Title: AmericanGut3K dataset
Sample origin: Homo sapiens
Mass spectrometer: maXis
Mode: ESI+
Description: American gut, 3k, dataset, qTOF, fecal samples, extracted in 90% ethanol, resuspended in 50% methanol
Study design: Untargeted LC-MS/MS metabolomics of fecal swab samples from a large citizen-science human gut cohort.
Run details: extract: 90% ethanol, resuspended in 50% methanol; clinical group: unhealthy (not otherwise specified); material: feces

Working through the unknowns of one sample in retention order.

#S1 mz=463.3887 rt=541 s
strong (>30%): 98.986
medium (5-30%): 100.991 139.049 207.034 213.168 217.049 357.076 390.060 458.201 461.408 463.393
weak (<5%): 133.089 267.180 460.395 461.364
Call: Best ion formula, uncertain: C26H56O4P+. A better scan would help confirm this. Much of the strong signal is not assigned to this ion.

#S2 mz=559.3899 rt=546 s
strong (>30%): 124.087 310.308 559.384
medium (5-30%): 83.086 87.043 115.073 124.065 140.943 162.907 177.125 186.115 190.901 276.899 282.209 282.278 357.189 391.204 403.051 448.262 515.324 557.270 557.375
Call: Small ions: 87.043 C4H7O2+, 83.086 C6H11+. No confident formula. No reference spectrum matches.

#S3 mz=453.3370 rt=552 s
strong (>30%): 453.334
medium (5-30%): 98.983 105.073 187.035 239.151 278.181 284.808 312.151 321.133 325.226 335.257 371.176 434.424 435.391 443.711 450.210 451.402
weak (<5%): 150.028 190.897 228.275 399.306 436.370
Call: Best ion formula, uncertain: C30H45O3+.

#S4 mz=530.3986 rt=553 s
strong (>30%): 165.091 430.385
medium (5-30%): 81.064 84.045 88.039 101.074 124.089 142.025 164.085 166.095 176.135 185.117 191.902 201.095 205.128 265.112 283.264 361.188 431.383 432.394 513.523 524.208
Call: Best ion formula, uncertain: C34H53NNaO2+. This ion alone may not settle the call. Much of the strong signal is not assigned to this ion.

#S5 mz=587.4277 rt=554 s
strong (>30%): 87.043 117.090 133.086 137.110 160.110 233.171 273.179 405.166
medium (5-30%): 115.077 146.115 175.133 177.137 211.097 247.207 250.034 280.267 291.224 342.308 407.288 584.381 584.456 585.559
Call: Best ion formula, uncertain: C36H59O6+. A better scan would help confirm this.

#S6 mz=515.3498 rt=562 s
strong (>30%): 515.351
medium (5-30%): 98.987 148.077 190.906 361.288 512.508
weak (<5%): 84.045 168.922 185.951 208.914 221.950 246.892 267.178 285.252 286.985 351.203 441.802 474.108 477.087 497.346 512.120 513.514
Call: Best ion formula, uncertain: C28H52O6P+. A better scan would help confirm this.

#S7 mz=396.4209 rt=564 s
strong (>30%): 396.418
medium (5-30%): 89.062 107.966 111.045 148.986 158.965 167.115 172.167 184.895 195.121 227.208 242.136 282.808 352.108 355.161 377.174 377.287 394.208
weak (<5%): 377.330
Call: Best ion formula, uncertain: C26H54NO+. A better scan would help confirm this.

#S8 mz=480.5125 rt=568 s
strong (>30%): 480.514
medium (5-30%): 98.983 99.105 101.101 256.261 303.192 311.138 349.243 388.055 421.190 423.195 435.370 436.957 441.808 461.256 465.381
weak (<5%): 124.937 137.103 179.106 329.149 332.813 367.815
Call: Best ion formula, uncertain: C32H66NO+. A better scan would help confirm this.

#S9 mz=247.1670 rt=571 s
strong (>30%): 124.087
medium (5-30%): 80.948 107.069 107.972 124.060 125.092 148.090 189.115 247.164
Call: Composition C12H19N6+; not identified further. A better scan would help confirm this. (p = 0.96).
Annotated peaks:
124.087 C6H10N3+
247.164 precursor

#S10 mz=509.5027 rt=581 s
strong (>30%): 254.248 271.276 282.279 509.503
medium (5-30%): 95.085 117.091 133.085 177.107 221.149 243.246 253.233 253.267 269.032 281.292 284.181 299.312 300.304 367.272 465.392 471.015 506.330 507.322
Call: Best ion formula, uncertain: C32H65N2O2+. A better scan would help confirm this. (p = 0.78).
Candidates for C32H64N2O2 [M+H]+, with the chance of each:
N-[2-(tetradecanoylamino)ethyl]hexadecanamide, CCCCCCCCCCCCCCCC(=O)NCCNC(=O)CCCCCCCCCCCCC 0.09
N-[4-(tetradecanoylamino)butyl]tetradecanamide, CCCCCCCCCCCCCC(=O)NCCCCNC(=O)CCCCCCCCCCCCC 0.03
something else 0.88
Annotated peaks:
95.085 C7H11+
117.091 C6H13O2+
254.248 C16H32NO+
282.279 C18H36NO+
509.503 precursor

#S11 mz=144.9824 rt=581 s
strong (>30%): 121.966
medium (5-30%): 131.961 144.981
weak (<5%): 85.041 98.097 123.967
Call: Likely inorganic or metal-containing ion. (p = 0.80)

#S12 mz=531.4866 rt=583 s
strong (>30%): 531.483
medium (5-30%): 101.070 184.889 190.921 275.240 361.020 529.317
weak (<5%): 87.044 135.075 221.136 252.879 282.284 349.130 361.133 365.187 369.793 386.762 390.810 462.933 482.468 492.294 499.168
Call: Best ion formula, uncertain: C32H64N2NaO2+. This ion alone may not settle the call.

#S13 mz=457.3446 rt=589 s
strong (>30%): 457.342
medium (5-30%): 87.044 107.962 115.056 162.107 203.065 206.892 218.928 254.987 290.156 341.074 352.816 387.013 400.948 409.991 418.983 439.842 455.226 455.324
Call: Best ion formula, uncertain: C28H45N2O3+. A better scan would help confirm this.

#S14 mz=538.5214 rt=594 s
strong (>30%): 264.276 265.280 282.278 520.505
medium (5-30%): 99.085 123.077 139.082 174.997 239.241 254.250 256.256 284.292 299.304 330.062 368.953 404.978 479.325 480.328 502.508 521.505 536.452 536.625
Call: Likely the lipid Cer 34:1;O2 (C34H67NO3, [M+H]+). Much of the strong signal is not assigned to this ion.

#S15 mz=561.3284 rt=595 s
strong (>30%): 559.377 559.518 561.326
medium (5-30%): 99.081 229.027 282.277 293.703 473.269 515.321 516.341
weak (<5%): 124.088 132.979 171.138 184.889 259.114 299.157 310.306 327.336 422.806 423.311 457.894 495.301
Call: Neutral losses: CH2O2 to 515.321. Small ions: 171.138 C10H19O2+, 99.081 C6H11O+. No confident formula. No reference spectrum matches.

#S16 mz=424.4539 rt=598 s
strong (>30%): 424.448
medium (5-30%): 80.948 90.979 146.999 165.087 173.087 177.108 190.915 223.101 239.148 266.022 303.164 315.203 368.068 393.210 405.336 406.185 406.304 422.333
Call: Best ion formula, uncertain: C28H58NO+. A better scan would help confirm this. Much of the strong signal is not assigned to this ion.

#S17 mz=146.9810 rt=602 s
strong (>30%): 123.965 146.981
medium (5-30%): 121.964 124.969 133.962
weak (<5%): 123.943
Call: Likely inorganic or metal-containing ion. (p = 0.80)

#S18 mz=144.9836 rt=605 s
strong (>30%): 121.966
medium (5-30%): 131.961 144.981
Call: Best ion formula, uncertain: C5H2N2NaS+. A better scan would help confirm this. Much of the strong signal is not assigned to this ion.

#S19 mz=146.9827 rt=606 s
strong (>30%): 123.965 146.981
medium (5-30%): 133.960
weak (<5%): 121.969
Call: Likely inorganic or metal-containing ion. (p = 0.80)

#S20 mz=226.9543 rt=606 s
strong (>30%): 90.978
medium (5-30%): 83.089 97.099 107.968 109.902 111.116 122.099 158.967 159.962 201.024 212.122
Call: Reads as salt cluster ion (C3HO4F3Na3+). (p = 0.97)

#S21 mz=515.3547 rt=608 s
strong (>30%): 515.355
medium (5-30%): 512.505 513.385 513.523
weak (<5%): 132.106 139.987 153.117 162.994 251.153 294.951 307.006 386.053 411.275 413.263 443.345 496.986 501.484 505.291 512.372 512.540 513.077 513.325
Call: Best ion formula, uncertain: C28H51O8+. A better scan would help confirm this.

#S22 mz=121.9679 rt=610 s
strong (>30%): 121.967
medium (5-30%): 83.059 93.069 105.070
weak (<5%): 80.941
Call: Likely inorganic or metal-containing ion. A better scan would help confirm this. (p = 0.59)
